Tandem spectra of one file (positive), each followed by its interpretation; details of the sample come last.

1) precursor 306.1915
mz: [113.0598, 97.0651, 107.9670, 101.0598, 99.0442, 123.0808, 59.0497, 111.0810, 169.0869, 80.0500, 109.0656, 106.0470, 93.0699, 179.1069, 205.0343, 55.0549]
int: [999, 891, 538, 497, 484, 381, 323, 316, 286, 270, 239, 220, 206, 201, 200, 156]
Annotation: Ion formula probably C14H28NO6+. The call may need more than this one scan. It comes off at 372 s.
Assigned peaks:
- 55.0549: C4H7+
- 59.0497: C3H7O+
- 93.0699: C7H9+
- 97.0651: C6H9O+
- 99.0442: C5H7O2+
- 101.0598: C5H9O2+
- 109.0656: C7H9O+
- 111.0810: C7H11O+
- 113.0598: C6H9O2+
- 179.1069: C11H15O2+

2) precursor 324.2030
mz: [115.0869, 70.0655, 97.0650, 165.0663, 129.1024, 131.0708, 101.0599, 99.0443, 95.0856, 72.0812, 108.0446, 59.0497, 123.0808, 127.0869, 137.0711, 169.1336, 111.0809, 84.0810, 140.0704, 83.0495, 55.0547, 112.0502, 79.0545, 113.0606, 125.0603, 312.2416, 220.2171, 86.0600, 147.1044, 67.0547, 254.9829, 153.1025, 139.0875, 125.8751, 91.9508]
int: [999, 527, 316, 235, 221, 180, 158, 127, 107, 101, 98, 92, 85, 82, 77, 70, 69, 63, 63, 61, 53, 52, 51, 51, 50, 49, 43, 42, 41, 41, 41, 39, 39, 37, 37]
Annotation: Ion formula probably C14H30NO7+. The call may need more than this one scan. It comes off at 128 s.
Assigned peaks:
- 55.0547: C4H7+
- 59.0497: C3H7O+
- 67.0547: C5H7+
- 79.0545: C6H7+
- 83.0495: C5H7O+
- 95.0856: C7H11+
- 97.0650: C6H9O+
- 99.0443: C5H7O2+
- 101.0599: C5H9O2+
- 111.0809: C7H11O+
- 113.0606: C6H9O2+
- 125.0603: C7H9O2+
- 131.0708: C6H11O3+

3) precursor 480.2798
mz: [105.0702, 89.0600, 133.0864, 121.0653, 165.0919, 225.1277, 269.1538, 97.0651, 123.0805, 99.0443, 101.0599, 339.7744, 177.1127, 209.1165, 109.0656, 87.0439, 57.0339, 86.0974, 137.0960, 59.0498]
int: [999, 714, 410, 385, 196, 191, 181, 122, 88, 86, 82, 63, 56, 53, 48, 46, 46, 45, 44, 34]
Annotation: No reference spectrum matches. Formula candidates: C22H42NO10+, score 0.16. Small ions: 165.0919 C10H13O2+, 133.0864 C6H13O3+, 121.0653 C8H9O+, 105.0702 C8H9+, 101.0599 C5H9O2+, 99.0443 C5H7O2+, 97.0651 C6H9O+, 89.0600 C4H9O2+. Commonly read as 133.0864 (polyethylene glycol unit), 89.0600 (polyethylene glycol unit), though other structures fit. It comes off at 303 s.

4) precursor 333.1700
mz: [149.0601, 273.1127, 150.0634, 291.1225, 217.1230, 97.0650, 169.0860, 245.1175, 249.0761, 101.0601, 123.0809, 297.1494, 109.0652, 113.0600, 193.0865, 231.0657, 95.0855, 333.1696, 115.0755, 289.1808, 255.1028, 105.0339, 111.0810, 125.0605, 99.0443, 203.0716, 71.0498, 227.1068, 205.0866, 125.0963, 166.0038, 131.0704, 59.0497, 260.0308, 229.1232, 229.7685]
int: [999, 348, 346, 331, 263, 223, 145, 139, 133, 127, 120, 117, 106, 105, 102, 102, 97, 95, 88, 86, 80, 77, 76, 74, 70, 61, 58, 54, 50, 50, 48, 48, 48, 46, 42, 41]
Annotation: Ion C19H25O5+, likely [M+H]+ of C19H24O5; structure open. It comes off at 285 s.
Assigned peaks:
- 59.0497: C3H7O+
- 71.0498: C4H7O+
- 95.0855: C7H11+
- 97.0650: C6H9O+
- 99.0443: C5H7O2+
- 101.0601: C5H9O2+
- 105.0339: C7H5O+
- 109.0652: C7H9O+
- 111.0810: C7H11O+
- 113.0600: C6H9O2+
- 115.0755: C6H11O2+
- 125.0605: C7H9O2+
- 125.0963: C8H13O+
- 131.0704: C6H11O3+
- 149.0601: C9H9O2+
- 169.0860: C9H13O3+
- 193.0865: C11H13O3+
- 203.0716: C12H11O3+
- 205.0866: C12H13O3+
- 217.1230: C14H17O2+
- 227.1068: C15H15O2+
- 229.1232: C15H17O2+
- 231.0657: C13H11O4+
- 245.1175: C15H17O3+ (C4H8O2 lost)
- 249.0761: C13H13O5+ (C6H12 lost)
- 255.1028: C16H15O3+ (C3H10O2 lost)
- 273.1127: C16H17O4+ (C3H8O lost)
- 289.1808: C18H25O3+ (CO2 lost)
- 291.1225: C16H19O5+ (C3H6 lost)
- 297.1494: C19H21O3+ (2 H2O lost)
- 333.1696: precursor

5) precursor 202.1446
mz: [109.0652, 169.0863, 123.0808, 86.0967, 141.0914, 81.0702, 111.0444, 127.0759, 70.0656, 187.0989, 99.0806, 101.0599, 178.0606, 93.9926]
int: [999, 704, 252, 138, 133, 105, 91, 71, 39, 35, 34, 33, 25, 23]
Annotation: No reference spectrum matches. Formula candidates: C10H20NO3+, score 0.40. Small ions: 141.0914 C8H13O2+, 127.0759 C7H11O2+, 86.0967 C5H12N+, 81.0702 C6H9+. It comes off at 50 s.

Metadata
Organism: Homo sapiens
Mass spectrometer: Q Exactive
Treatment: peroxymonosulfate bleaching
Method: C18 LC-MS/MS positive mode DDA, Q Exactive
Material: tooth crown (enamel and dentin)
Title: phase 3 300 human teeth samples
